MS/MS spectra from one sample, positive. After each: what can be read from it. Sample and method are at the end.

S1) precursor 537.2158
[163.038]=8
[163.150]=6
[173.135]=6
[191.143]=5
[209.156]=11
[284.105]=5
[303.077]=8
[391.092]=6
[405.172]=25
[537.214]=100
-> Neutral losses: C5H8O4 to 405.172. tR 153 s.

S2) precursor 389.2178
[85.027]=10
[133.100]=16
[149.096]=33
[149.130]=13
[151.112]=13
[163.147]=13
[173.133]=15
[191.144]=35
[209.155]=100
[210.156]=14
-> Ion formula C19H33O8+; adduct and structure open. A better scan would help confirm this. tR 186 s.

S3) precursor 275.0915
[107.048]=100 [C7H7O+ loss of C8H8O4]
[108.053]=8
[149.013]=8
[164.987]=5
[169.048]=6 [C8H9O4+ loss of C7H6O]
[174.992]=11
[193.009]=6
[221.034]=13
-> [M+H]+ of C15H14O5; probably phloretin, O=C(CCc1ccc(O)cc1)c1c(O)cc(O)cc1O or a near isomer. Likely class: Linear 1,3-diarylpropanoids. Confidence 0.79. tR 209 s.
Candidates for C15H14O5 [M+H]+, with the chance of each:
  phloretin, O=C(CCc1ccc(O)cc1)c1c(O)cc(O)cc1O: 42%
  other: 58%

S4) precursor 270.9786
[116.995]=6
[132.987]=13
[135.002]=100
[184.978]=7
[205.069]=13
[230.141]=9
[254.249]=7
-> Formula candidates: C7H8KN2O5S+, score 0.12. tR 696 s.

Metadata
Organism or sample type: Malus domestica
Instrument: maXis
Strain: Fuji
Material: apple cider
Tags: apple cider
MassIVE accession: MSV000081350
